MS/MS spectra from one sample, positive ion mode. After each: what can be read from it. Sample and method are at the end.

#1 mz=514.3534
S (>30%): [81.0707 [C6H9+]; 84.0815 [C5H10N+]; 171.0808 [C12H11O+]; 221.0961 [C16H13O+]; 261.1277 [C19H17O+]; 263.1430 [C19H19O+]; 469.2955 [C29H41O5+]; 514.3481 [precursor]]
M (10-30%): [67.0550 [C5H7+]; 79.0549 [C6H7+]; 93.0704 [C7H9+]; 95.0863 [C7H11+]; 121.1017 [C9H13+]; 123.1169 [C9H15+]; 197.0964 [C14H13O+]; 291.1750; 415.2623; 451.2854 [C29H39O4+]]
Call: Tentative composition C31H48NO5+. Confidence 0.59. Collision energy 27.5.

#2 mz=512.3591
S (>30%): [57.0708 [C4H9+]; 70.0660; 88.0764; 256.2637 [C16H34NO+]; 283.2634 [C18H35O2+]]
M (10-30%): [55.0552 [C4H7+]; 67.0551 [C5H7+]; 71.0864 [C5H11+]; 79.0550 [C6H7+]; 81.0706 [C6H9+]; 89.0604; 91.0548 [C7H7+]; 93.0706 [C7H9+]; 95.0861 [C7H11+]; 102.0918; 105.0705 [C8H9+]; 121.1014 [C9H13+]; 133.0861]
Call: Tentative composition C28H50NO7+. Confidence 0.88. Collision energy 27.5.

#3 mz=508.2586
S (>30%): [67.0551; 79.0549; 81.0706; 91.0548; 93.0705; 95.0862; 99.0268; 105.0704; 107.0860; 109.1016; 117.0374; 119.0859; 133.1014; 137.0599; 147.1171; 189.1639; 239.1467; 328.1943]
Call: Fragments with one fitting formula: 147.1171 C11H15+, 133.1014 C10H13+, 119.0859 C9H11+, 109.1016 C8H13+, 107.0860 C8H11+, 105.0704 C8H9+, 95.0862 C7H11+, 93.0705 C7H9+, 91.0548 C7H7+, 81.0706 C6H9+, 79.0549 C6H7+. Formula: undetermined. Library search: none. Collision energy 27.5.

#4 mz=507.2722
S (>30%): [67.0551 [C5H7+]; 81.0706 [C6H9+]; 98.9847 [H4O4P+]; 335.2581 [C21H35O3+]]
M (10-30%): [55.0551 [C4H7+]; 79.0550 [C6H7+]; 91.0548 [C7H7+]; 93.0706 [C7H9+]; 95.0861 [C7H11+]; 105.0703 [C8H9+]; 107.0859 [C8H11+]; 109.1017 [C8H13+]; 173.0211 [C3H10O6P+]]
W (<10%): [57.0344 [C3H5O+]; 69.0708 [C5H9+]; 121.1014 [C9H13+]; 261.2223 [C18H29O+]; 317.2475 [C21H33O2+]]
Call: Likely the lipid LPG 18:3 (C24H43O9P, [M+H]+). Confidence 0.89. Collision energy 27.5.

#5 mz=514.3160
S (>30%): [60.0565; 60.0817 [C3H10N+]]
M (10-30%): [81.0706 [C6H9+]; 95.0860 [C7H11+]; 107.0860 [C8H11+]; 109.1016 [C8H13+]; 171.0808 [C12H11O+]; 221.0966 [C16H13O+]; 223.1123 [C16H15O+]; 261.1272 [C19H17O+]; 263.1432 [C19H19O+]; 401.2496 [C28H33O2+]; 455.2795 [C28H39O5+]]
W (<10%): [143.0857 [C11H11+]; 197.0957 [C14H13O+]; 211.1120 [C15H15O+]; 419.2575; 437.2696 [C28H37O4+]]
Call: Tentative composition C30H44NO6+. Confidence 0.57. Collision energy 27.5.

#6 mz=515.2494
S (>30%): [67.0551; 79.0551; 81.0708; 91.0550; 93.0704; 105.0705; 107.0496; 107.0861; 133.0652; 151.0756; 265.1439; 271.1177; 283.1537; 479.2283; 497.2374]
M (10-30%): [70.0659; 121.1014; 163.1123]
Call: Losses from the precursor: 2 H2O to 479.2283. Fragments with one fitting formula: 163.1123 C11H15O+, 121.1014 C9H13+, 107.0861 C8H11+, 107.0496 C7H7O+, 105.0705 C8H9+, 93.0704 C7H9+, 91.0550 C7H7+, 70.0659 C4H8N+. Formula: undetermined. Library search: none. Collision energy 27.5.

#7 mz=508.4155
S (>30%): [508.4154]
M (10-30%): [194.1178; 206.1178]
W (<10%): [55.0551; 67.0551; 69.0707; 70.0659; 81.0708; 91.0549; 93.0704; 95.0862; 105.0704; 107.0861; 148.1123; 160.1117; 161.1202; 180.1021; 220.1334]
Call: Formula candidates: C34H54NO2+ 0.88. Under C34H54NO2+: fragments: 220.1334 C13H18NO2+, 206.1178 C12H16NO2+, 194.1178 C11H16NO2+, 180.1021 C10H14NO2+, 160.1117 C11H14N+, 148.1123 C10H14N+, 81.0708 C6H9+, 70.0659 C4H8N+, 69.0707 C5H9+, 67.0551 C5H7+, 55.0551 C4H7+. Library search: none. Collision energy 27.5.

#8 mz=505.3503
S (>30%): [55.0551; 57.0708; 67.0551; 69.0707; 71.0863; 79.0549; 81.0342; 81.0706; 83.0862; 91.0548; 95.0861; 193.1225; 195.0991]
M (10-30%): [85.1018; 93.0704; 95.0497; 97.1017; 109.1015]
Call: Fragments with one fitting formula: 109.1015 C8H13+, 97.1017 C7H13+, 95.0861 C7H11+, 95.0497 C6H7O+, 93.0704 C7H9+, 91.0548 C7H7+, 85.1018 C6H13+, 83.0862 C6H11+, 81.0706 C6H9+, 81.0342 C5H5O+, 79.0549 C6H7+. Formula: undetermined. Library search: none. Collision energy 27.5.

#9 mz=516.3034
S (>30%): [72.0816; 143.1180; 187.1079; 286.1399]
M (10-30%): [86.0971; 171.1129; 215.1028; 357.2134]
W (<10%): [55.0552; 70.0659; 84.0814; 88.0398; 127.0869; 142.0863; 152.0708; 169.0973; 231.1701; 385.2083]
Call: Fragments with one fitting formula: 171.1129 C8H15N2O2+, 143.1180 C7H15N2O+, 142.0863 C7H12NO2+, 86.0971 C5H12N+. Formula: undetermined. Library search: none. Collision energy 27.5.

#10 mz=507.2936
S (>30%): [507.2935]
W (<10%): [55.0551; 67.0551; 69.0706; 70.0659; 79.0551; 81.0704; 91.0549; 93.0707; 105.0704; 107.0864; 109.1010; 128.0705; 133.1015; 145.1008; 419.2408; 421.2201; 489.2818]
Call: Fragments with one fitting formula: 133.1015 C10H13+, 128.0705 C6H10NO2+, 109.1010 C8H13+, 107.0864 C8H11+, 105.0704 C8H9+, 93.0707 C7H9+, 91.0549 C7H7+, 81.0704 C6H9+, 70.0659 C4H8N+, 69.0706 C5H9+. Formula: undetermined. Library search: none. Collision energy 27.5.

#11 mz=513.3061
S (>30%): [67.0551 [C5H7+]; 69.0707 [C5H9+]; 81.0706 [C6H9+]; 85.0291 [C4H5O2+]; 93.0705 [C7H9+]; 95.0861 [C7H11+]; 109.1015 [C8H13+]; 263.2371 [C18H31O+]; 337.2740 [C21H37O3+]]
M (10-30%): [55.0551 [C4H7+]; 57.0343 [C3H5O+]; 71.0136 [C3H3O2+]; 73.0292 [C3H5O2+]; 79.0549 [C6H7+]; 83.0863 [C6H11+]; 91.0549 [C7H7+]; 113.0238 [C5H5O3+]; 141.0185 [C6H5O4+]]
Call: Tentatively CCCCCCCCC=CCCCCCCCC(=O)OCC(O)COC(=O)CC(O)(CC(=O)O)C(=O)O or a related isomer (C27H46O10, [M+H-H2O]+). Confidence 0.50. Collision energy 27.5.

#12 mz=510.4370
S (>30%): [89.0604; 133.0861; 283.1753 [C12H27O7+]]
M (10-30%): [57.0708 [C4H9+]; 71.0864 [C5H11+]; 85.1019 [C6H13+]; 177.1124; 495.2407; 510.4309]
W (<10%): [194.1176 [C11H16NO2+]; 195.1227 [C8H19O5+]; 206.1175; 421.2021; 422.2100; 423.2193; 424.2207; 437.2353; 493.4070]
Call: Tentatively CCCCCCCCCCCCCCCOCCOCCOCCOCCOCCOCCO or a related isomer (C27H56O7, [M+NH4]+). Likely class: Organooxygen compounds. Confidence 0.62. Collision energy 27.5.
Possible structures for C27H56O7 [M+NH4]+ (probability): CCCCCCCCCCCCCCCOCCOCCOCCOCCOCCOCCO, p=62% | other, p=38%

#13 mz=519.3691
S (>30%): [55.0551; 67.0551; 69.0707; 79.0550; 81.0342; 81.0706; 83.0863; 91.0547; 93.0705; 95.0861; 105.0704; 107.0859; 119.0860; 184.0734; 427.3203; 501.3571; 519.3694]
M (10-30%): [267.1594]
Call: Fragments with one fitting formula: 119.0860 C9H11+, 107.0859 C8H11+, 105.0704 C8H9+, 95.0861 C7H11+, 93.0705 C7H9+, 91.0547 C7H7+, 83.0863 C6H11+, 81.0706 C6H9+, 81.0342 C5H5O+, 79.0550 C6H7+. Formula: undetermined. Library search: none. Collision energy 27.5.

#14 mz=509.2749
S (>30%): [67.0551 [C5H7+]; 79.0550 [C6H7+]; 81.0706 [C6H9+]; 91.0548 [C7H7+]; 93.0705 [C7H9+]; 107.0496 [C7H7O+]; 107.0860 [C8H11+]; 111.0445 [C6H7O2+]; 121.1015 [C9H13+]; 135.1169 [C10H15+]; 145.1013 [C11H13+]; 163.1119 [C11H15O+]; 173.0962 [C12H13O+]; 191.1067 [C12H15O2+]; 209.1174 [C12H17O3+]; 227.1279 [C12H19O4+]; 265.1436 [C15H21O4+]; 509.2744 [precursor]]
Call: Tentative composition C27H41O9+. Confidence 0.77. Collision energy 27.5.

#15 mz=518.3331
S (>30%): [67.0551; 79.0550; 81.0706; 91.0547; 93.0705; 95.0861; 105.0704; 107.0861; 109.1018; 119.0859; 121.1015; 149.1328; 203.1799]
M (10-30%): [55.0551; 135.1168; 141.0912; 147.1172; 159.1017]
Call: Formula candidates: C26H48NO9+ 0.67. Under C26H48NO9+: fragments: 203.1799 C15H23+, 159.1017 C8H15O3+, 149.1328 C11H17+, 147.1172 C11H15+, 141.0912 C8H13O2+, 135.1168 C10H15+, 121.1015 C9H13+, 119.0859 C9H11+, 109.1018 C8H13+, 107.0861 C8H11+, 105.0704 C8H9+, 95.0861 C7H11+, 93.0705 C7H9+, 91.0547 C7H7+, 81.0706 C6H9+, 79.0550 C6H7+, 67.0551 C5H7+, 55.0551 C4H7+. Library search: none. Collision energy 27.5.

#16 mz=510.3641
S (>30%): [57.0708 [C4H9+]; 67.0550 [C5H7+]; 71.0863 [C5H11+]; 81.0706 [C6H9+]; 83.0862 [C6H11+]; 85.1019 [C6H13+]; 95.0861 [C7H11+]; 109.1016 [C8H13+]; 127.0392 [C6H7O3+]; 239.2369 [C16H31O+]; 313.2742 [C19H37O3+]; 383.2794 [C22H39O5+]; 401.2899 [C22H41O6+]]
M (10-30%): [69.0707 [C5H9+]; 85.0291 [C4H5O2+]; 97.0289 [C5H5O2+]; 97.1018 [C7H13+]; 145.0495 [C6H9O4+]]
Call: Tentatively CCCCCCCCCCCCCCCC(=O)OCC1OC(OCC(O)CO)C(O)C(O)C1O or a related isomer (C25H48O9, [M+NH4]+). Confidence 0.51. Collision energy 27.5.
Possible structures for C25H48O9 [M+NH4]+ (probability): CCCCCCCCCCCCCCCC(=O)OCC1OC(OCC(O)CO)C(O)C(O)C1O, p=23% | other, p=77%

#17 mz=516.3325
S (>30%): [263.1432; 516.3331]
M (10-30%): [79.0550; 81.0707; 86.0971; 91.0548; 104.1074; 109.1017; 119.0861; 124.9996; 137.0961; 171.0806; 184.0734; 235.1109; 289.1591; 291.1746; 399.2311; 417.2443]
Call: Fragments with one fitting formula: 137.0961 C9H13O+, 119.0861 C9H11+, 109.1017 C8H13+, 104.1074 C5H14NO+, 91.0548 C7H7+, 86.0971 C5H12N+, 81.0707 C6H9+, 79.0550 C6H7+. Formula: undetermined. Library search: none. Collision energy 27.5.

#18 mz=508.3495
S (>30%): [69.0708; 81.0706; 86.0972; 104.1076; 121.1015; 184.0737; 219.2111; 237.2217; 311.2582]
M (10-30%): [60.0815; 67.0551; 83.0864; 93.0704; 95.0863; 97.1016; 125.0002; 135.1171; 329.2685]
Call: Fragments with one fitting formula: 135.1171 C10H15+, 121.1015 C9H13+, 104.1076 C5H14NO+, 97.1016 C7H13+, 95.0863 C7H11+, 93.0704 C7H9+, 86.0972 C5H12N+, 81.0706 C6H9+, 60.0815 C3H10N+. Formula: undetermined. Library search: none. Collision energy 27.5.

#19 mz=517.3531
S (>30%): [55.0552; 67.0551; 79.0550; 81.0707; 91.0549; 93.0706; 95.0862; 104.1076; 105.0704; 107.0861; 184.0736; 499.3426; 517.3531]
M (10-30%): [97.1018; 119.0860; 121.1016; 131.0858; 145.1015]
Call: Losses from the precursor: H2O to 499.3426. Fragments with one fitting formula: 145.1015 C11H13+, 131.0858 C10H11+, 121.1016 C9H13+, 119.0860 C9H11+, 107.0861 C8H11+, 105.0704 C8H9+, 104.1076 C5H14NO+, 97.1018 C7H13+, 95.0862 C7H11+, 93.0706 C7H9+, 91.0549 C7H7+, 81.0707 C6H9+, 79.0550 C6H7+. Formula: undetermined. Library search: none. Collision energy 27.5.

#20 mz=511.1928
S (>30%): [146.0602 [C9H8NO+]; 188.0708 [C11H10NO2+]; 205.0973 [C11H13N2O2+]]
M (10-30%): [118.0655 [C8H8N+]; 144.0810 [C10H10N+]]
W (<10%): [70.0660; 72.0816 [C4H10N+]; 91.0553; 120.0809; 132.0812 [C9H10N+]; 159.0917 [C10H11N2+]; 170.0602]
Call: Tentative composition C23H31N2O11+. Confidence 0.88. Collision energy 27.5.

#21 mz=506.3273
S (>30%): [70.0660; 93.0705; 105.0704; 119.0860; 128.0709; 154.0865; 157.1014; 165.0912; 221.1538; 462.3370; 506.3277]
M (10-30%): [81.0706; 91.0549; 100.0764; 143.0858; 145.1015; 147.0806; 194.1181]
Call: Formula candidates: C32H44NO4+ 0.76. Under C32H44NO4+: fragments: 462.3370 C31H44NO2+, 221.1538 C14H21O2+, 194.1181 C11H16NO2+, 165.0912 C10H13O2+, 157.1014 C12H13+, 154.0865 C8H12NO2+, 147.0806 C10H11O+, 145.1015 C11H13+, 143.0858 C11H11+, 128.0709 C6H10NO2+, 119.0860 C9H11+, 105.0704 C8H9+, 100.0764 C5H10NO+, 93.0705 C7H9+, 91.0549 C7H7+, 81.0706 C6H9+, 70.0660 C4H8N+. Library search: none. Collision energy 27.5.

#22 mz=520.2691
S (>30%): [67.0551 [C5H7+]; 335.2583 [C21H35O3+]]
M (10-30%): [79.0550 [C6H7+]; 81.0707 [C6H9+]; 93.0706 [C7H9+]; 95.0861 [C7H11+]; 184.0736 [C5H15NO4P+]]
W (<10%): [55.0552 [C4H7+]; 57.0344 [C3H5O+]; 69.0707 [C5H9+]; 86.0971 [C5H12N+]; 88.0400 [C3H6NO2+]; 91.0548 [C7H7+]; 107.0860 [C8H11+]; 109.1016 [C8H13+]; 125.0001 [C2H6O4P+]; 185.0772; 186.0781]
Call: A weak lead: LPS 18:3, C24H42NO9P, [M+H]+. Confidence 0.51. Collision energy 27.5.

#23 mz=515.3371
S (>30%): [55.0551 [C4H7+]; 67.0551 [C5H7+]; 81.0706 [C6H9+]; 83.0862 [C6H11+]; 91.0548 [C7H7+]; 95.0861 [C7H11+]; 109.1017 [C8H13+]; 119.0496 [C8H7O+]; 147.0442 [C9H7O2+]; 251.2008 [C16H27O2+]]
M (10-30%): [79.0550 [C6H7+]; 93.0705 [C7H9+]; 105.0703 [C8H9+]; 107.0860 [C8H11+]; 121.1016 [C9H13+]; 133.1016 [C10H13+]; 135.1169 [C10H15+]; 215.1793 [C16H23+]]
Call: Ion C31H47O6+, likely [M+H]+ of C31H46O6; structure open. Confidence 0.80. Collision energy 27.5.

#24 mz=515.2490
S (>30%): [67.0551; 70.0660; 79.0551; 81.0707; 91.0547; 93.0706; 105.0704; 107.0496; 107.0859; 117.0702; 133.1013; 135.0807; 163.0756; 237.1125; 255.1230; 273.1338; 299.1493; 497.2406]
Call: Losses from the precursor: H2O to 497.2406. Fragments with one fitting formula: 135.0807 C9H11O+, 133.1013 C10H13+, 117.0702 C9H9+, 107.0859 C8H11+, 107.0496 C7H7O+, 105.0704 C8H9+, 93.0706 C7H9+, 91.0547 C7H7+, 81.0707 C6H9+. Formula: undetermined. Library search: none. Collision energy 27.5.

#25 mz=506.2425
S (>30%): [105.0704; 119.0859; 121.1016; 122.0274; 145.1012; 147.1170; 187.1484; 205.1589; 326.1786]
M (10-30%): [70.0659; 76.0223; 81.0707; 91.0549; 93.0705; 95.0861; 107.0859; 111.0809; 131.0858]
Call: Fragments with one fitting formula: 147.1170 C11H15+, 145.1012 C11H13+, 131.0858 C10H11+, 121.1016 C9H13+, 119.0859 C9H11+, 111.0809 C7H11O+, 107.0859 C8H11+, 105.0704 C8H9+, 95.0861 C7H11+, 93.0705 C7H9+, 91.0549 C7H7+, 81.0707 C6H9+. Formula candidates: C23H40NO9S+ 0.39. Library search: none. Collision energy 27.5.

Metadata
Study organism: Lycium chinense
Mass spectrometer: Q Exactive
Study: Reference metabolome of Lycium chinense, several tissues, redundant spectra removed
